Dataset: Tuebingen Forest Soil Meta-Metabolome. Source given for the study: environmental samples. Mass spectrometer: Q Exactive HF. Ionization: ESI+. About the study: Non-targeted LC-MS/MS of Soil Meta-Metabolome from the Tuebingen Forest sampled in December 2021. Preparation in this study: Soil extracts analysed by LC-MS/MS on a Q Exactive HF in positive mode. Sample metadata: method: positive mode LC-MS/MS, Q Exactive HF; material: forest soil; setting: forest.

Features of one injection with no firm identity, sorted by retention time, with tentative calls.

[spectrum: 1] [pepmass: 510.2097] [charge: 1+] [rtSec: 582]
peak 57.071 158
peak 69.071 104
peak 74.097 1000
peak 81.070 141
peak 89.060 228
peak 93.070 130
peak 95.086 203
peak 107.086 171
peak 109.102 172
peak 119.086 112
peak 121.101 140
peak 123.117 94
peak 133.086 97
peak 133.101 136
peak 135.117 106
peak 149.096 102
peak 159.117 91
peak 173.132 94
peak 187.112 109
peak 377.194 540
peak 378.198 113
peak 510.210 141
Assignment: C23H37KNO9+; most likely C23H37NO9 as [M+K]+. No structure assigned. Another ion of the same compound would help confirm this. Estimated probability 0.71.
Peaks: 510.210 precursor | 187.112 C13H15O+ | 119.086 C9H11+ | 109.102 C8H13+ | 107.086 C8H11+ | 95.086 C7H11+ | 93.070 C7H9+ | 89.060 C4H9O2+ | 81.070 C6H9+ | 74.097 C4H12N+ | 69.071 C5H9+ | 57.071 C4H9+

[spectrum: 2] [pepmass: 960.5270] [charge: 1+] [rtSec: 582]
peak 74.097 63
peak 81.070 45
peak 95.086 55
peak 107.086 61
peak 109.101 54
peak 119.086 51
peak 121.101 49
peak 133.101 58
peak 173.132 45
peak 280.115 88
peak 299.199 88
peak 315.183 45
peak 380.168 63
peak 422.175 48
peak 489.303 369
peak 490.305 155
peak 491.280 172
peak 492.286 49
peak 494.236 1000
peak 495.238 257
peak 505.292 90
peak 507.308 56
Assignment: C46H78N3O18+; most likely C23H37NO9 as [2M+NH4]+. No structure assigned. Class: Peptidomimetics. Another ion of the same compound would help confirm this. Estimated probability 0.89.
Peaks: 507.308 C27H43N2O7+ | 505.292 C27H41N2O7+ | 494.236 C20H36N3O11+ | 491.280 C31H39O5+ | 489.303 C20H45N2O11+ | 422.175 C28H24NO3+ | 280.115 C9H18N3O7+ | 119.086 C9H11+ | 109.101 C8H13+ | 107.086 C8H11+ | 95.086 C7H11+ | 81.070 C6H9+ | 74.097 C4H12N+

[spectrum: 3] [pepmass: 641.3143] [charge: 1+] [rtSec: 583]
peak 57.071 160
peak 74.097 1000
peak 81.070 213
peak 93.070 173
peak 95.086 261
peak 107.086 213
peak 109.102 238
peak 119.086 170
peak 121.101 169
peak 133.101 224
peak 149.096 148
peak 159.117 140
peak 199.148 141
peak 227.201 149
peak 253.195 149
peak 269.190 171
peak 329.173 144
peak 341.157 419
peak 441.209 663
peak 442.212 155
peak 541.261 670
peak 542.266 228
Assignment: By mass alone: 119.086 C9H11+, 109.102 C8H13+, 107.086 C8H11+, 95.086 C7H11+, 93.070 C7H9+, 81.070 C6H9+.

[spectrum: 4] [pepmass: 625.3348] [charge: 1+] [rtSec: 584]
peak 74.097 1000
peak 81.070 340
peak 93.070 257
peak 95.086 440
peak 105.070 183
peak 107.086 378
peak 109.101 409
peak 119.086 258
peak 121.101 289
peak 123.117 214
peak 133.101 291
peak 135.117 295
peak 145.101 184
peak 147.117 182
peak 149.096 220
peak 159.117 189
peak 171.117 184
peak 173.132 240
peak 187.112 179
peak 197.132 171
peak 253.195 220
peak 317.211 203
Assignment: By mass alone: 119.086 C9H11+, 109.101 C8H13+, 107.086 C8H11+, 105.070 C8H9+, 95.086 C7H11+, 93.070 C7H9+, 81.070 C6H9+, 74.097 C4H12N+.

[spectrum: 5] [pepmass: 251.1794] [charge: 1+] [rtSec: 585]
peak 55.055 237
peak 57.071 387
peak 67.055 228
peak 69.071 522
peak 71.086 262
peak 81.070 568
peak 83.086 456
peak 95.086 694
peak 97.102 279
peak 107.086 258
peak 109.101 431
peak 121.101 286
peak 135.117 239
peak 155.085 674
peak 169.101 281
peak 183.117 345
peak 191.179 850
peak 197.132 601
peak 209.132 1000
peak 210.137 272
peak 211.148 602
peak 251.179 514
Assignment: Best ion formula, uncertain: C19H23+. Estimated probability 0.77.
Peaks: 251.179 precursor | 211.148 C16H19+ (C3H4 lost) | 209.132 C16H17+ (C3H6 lost) | 197.132 C15H17+ (C4H6 lost) | 183.117 C14H15+ (C5H8 lost) | 169.101 C13H13+ (C6H10 lost) | 155.085 C12H11+ (C7H12 lost) | 109.101 C8H13+ | 107.086 C8H11+ | 97.102 C7H13+ | 95.086 C7H11+ | 83.086 C6H11+ | 81.070 C6H9+ | 71.086 C5H11+ | 69.071 C5H9+ | 67.055 C5H7+ | 57.071 C4H9+ | 55.055 C4H7+

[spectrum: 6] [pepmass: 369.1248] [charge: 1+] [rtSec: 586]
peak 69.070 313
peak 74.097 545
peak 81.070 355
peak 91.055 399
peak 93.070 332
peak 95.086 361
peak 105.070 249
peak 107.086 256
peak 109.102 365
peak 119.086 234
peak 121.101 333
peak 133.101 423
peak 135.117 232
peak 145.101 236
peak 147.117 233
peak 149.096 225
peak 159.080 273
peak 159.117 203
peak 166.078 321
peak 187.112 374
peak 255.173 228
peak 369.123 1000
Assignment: By mass alone: 159.080 C11H11O+, 119.086 C9H11+, 109.102 C8H13+, 107.086 C8H11+, 105.070 C8H9+, 95.086 C7H11+, 93.070 C7H9+, 91.055 C7H7+, 81.070 C6H9+, 74.097 C4H12N+. Often a marker: 91.055 (benzyl or tropylium); isomers are possible.

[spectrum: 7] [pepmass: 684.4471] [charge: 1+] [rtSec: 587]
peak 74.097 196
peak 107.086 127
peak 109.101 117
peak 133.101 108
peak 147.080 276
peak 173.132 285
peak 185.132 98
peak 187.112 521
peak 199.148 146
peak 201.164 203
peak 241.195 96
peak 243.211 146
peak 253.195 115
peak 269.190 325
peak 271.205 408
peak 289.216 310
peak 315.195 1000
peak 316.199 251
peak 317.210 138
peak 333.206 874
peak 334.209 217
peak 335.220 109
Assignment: By mass alone: 147.080 C10H11O+, 109.101 C8H13+, 107.086 C8H11+, 74.097 C4H12N+.

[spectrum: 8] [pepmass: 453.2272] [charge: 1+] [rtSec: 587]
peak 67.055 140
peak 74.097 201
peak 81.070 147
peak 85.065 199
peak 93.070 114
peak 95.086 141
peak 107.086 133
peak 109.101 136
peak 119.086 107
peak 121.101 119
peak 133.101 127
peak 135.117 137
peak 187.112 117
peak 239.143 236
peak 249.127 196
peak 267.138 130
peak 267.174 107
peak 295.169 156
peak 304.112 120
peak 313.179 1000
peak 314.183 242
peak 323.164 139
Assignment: By mass alone: 119.086 C9H11+, 109.101 C8H13+, 107.086 C8H11+, 95.086 C7H11+, 93.070 C7H9+, 85.065 C5H9O+.
